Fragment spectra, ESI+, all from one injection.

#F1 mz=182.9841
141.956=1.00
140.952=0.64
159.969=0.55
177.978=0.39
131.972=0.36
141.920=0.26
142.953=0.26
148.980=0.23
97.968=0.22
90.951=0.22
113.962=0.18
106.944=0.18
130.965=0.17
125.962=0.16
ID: Reads as inorganic or metal-containing ion. This scan alone may not settle the call. Retention time: 13.4 min.

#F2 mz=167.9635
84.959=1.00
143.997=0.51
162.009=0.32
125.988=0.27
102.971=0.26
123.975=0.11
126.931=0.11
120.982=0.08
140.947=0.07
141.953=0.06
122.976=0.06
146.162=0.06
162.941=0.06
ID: Reads as inorganic or metal-containing ion. Retention time: 13.5 min.

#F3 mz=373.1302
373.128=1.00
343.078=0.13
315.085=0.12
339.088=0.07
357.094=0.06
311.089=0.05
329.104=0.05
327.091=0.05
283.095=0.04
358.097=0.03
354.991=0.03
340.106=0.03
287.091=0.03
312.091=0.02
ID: C20H21O7+; most likely C20H20O7 as [M+H]+. No structure assigned. Retention time: 6.2 min.

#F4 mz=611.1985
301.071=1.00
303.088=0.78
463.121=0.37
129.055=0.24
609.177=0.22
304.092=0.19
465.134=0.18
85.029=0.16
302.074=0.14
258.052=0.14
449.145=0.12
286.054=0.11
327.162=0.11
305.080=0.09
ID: Likely Hesperidin, COc1ccc(C2CC(=O)c3c(O)cc(OC4OC(COC5OC(C)C(O)C(O)C5O)C(O)C(O)C4O)cc3O2)cc1O or a close isomer (C28H34O15, [M+H]+). Retention time: 4.3 min.
Fragment ions: 465.134 = C22H25O11+ | 463.121 = C22H23O11+ | 449.145 = C22H25O10+ | 327.162 = C13H27O9+ | 305.080 = C19H13O4+ | 303.088 = C16H15O6+ | 301.071 = C16H13O6+ | 129.055 = C6H9O3+ | 85.029 = C4H5O2+
Possible structures for C28H34O15 [M+H]+ (probability): Hesperidin, COc1ccc(C2CC(=O)c3c(O)cc(OC4OC(COC5OC(C)C(O)C(O)C5O)C(O)C(O)C4O)cc3O2)cc1O, p=33% | Neohesperidin, COc1ccc(C2CC(=O)c3c(O)cc(OC4OC(CO)C(O)C(O)C4OC4OC(C)C(O)C(O)C4O)cc3O2)cc1O, p=4% | Clematin, COc1cc(C2CC(=O)c3c(O)cc(OC4OC(COC5OC(C)C(O)C(O)C5O)C(O)C(O)C4O)cc3O2)ccc1O, p=4% | COc1ccc(C=CC(=O)c2c(O)cc(OC3OC(CO)C(O)C(O)C3OC3OC(C)C(O)C(O)C3O)cc2O)cc1O, p=4% | other, p=55%

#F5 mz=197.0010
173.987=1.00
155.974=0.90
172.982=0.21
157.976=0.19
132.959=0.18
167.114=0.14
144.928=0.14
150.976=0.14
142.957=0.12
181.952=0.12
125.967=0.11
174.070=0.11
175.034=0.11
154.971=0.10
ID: Reads as inorganic or metal-containing ion. This scan alone may not settle the call. Retention time: 13.8 min.

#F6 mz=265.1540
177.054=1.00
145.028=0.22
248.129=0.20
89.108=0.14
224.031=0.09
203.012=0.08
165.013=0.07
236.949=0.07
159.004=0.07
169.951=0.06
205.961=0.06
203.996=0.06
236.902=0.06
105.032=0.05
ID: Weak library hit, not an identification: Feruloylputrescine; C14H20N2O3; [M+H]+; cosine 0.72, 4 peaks. Candidate ion formulas, none certain: C14H21N2O3+ (44% of fragment height). If right, neutral C14H20N2O3, [M+H]+. Assuming C14H21N2O3+: main product ions: 248.129 C14H18NO3+, 177.054 C10H9O3+, 145.028 C9H5O2+, 105.032 C7H5O+, 89.108 C4H13N2+. Retention time: 2.9 min.

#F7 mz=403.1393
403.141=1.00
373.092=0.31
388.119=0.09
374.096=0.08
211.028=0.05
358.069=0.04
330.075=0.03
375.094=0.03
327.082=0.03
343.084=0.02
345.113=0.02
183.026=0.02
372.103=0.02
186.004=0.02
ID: [M+H]+ of C21H22O8; a weak lead is Nobiletin, COc1ccc(-c2cc(=O)c3c(OC)c(OC)c(OC)c(OC)c3o2)cc1OC or something close to it. Retention time: 6.5 min.
Fragment ions: 403.141 = C21H23O8+ (precursor) | 373.092 = C19H17O8+ loss of C2H6
Possible structures for C21H22O8 [M+H]+ (probability): Nobiletin, COc1ccc(-c2cc(=O)c3c(OC)c(OC)c(OC)c(OC)c3o2)cc1OC, p=26% | COc1ccc(OC)c(-c2cc(=O)c3c(OC)c(OC)c(OC)c(OC)c3o2)c1, p=8% | Hexamethylquercetagetin, COc1ccc(-c2oc3cc(OC)c(OC)c(OC)c3c(=O)c2OC)cc1OC, p=3% | other, p=63%

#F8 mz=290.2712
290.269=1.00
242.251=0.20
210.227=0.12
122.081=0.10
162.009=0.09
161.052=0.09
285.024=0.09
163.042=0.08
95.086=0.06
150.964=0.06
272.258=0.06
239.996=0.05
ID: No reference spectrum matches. No confident formula. Retention time: 6.7 min.

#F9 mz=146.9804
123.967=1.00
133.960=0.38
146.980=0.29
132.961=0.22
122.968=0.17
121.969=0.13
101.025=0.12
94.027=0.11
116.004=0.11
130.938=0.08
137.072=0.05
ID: Reads as inorganic or metal-containing ion. Retention time: 13.7 min.

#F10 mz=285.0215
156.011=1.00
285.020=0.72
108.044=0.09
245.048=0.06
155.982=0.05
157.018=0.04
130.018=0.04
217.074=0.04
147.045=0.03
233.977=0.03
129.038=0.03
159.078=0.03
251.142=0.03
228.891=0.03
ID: Likely Sulfachloropyridazine, Nc1ccc(S(=O)(=O)Nc2ccc(Cl)nn2)cc1 or a close isomer (C10H9ClN4O2S, [M+H]+). Likely class: Benzene and substituted derivatives. Retention time: 3.7 min.
Fragment ions: 285.020 = C10H10ClN4O2S+ (precursor) | 157.018 = C4H5N4OS+ | 156.011 = C6H6NO2S+ | 108.044 = C6H6NO+
Possible structures for C10H9ClN4O2S [M+H]+ (probability): Sulfachloropyridazine, Nc1ccc(S(=O)(=O)Nc2ccc(Cl)nn2)cc1, p=30% | Sulfaclozine, Nc1ccc(S(=O)(=O)Nc2cncc(Cl)n2)cc1, p=19% | other, p=51%

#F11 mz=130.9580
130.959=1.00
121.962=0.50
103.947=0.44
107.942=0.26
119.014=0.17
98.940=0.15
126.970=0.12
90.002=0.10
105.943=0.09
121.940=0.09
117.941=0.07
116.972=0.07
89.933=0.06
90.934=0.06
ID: Reads as inorganic or metal-containing ion. Retention time: 13.3 min.

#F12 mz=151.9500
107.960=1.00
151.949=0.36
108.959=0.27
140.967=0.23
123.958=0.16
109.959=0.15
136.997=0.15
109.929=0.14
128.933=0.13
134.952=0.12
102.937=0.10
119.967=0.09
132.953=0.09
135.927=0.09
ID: Reads as inorganic or metal-containing ion. Retention time: 13.3 min.

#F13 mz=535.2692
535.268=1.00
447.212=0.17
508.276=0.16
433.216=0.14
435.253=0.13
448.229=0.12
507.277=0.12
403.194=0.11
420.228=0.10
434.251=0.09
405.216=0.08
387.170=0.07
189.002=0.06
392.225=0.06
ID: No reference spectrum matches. No confident formula. Retention time: 10.8 min.

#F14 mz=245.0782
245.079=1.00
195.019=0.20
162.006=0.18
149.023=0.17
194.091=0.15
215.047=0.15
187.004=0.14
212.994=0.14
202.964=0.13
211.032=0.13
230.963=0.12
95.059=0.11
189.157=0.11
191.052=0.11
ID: Ion formula probably C12H14NaO4+. Much of the strong signal is not assigned to this ion. Retention time: 6.4 min.

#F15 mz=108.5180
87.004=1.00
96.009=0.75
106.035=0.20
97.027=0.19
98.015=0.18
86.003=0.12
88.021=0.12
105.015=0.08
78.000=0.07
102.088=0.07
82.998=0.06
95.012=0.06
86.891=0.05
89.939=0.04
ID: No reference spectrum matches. No confident formula. Retention time: 13.5 min.

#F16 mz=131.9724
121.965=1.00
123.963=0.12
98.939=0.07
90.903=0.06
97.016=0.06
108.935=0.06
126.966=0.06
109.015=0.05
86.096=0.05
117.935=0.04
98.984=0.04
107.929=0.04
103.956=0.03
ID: Reads as inorganic or metal-containing ion. Retention time: 13.4 min.

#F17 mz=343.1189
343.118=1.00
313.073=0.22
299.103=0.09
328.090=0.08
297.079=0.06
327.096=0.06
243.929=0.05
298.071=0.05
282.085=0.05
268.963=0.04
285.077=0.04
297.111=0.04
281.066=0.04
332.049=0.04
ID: C19H19O6+; most likely C19H18O6 as [M+H]+. No structure assigned. Retention time: 6.5 min.

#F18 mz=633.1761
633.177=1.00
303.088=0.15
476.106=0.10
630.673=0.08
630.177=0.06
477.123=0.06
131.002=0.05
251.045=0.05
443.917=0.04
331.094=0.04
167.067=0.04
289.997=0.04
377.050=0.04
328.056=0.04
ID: Ion formula probably C28H34NaO15+. Retention time: 4.3 min.
Fragment ions: 633.177 = C28H34NaO15+ (precursor) | 303.088 = C16H15O6+ | 167.067 = C7H12NaO3+
Possible structures for C28H34O15 [M+Na]+ (probability): Hesperidin, COc1ccc(C2CC(=O)c3c(O)cc(OC4OC(COC5OC(C)C(O)C(O)C5O)C(O)C(O)C4O)cc3O2)cc1O, p=10% | Clematin, COc1cc(C2CC(=O)c3c(O)cc(OC4OC(COC5OC(C)C(O)C(O)C5O)C(O)C(O)C4O)cc3O2)ccc1O, p=4% | other, p=86%

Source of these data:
Organism or sample type: Citrus sinensis
Mass spectrometer: maXis 4G
Extract: ethanol
Material: leaf
Strain: Valencia orange
Project: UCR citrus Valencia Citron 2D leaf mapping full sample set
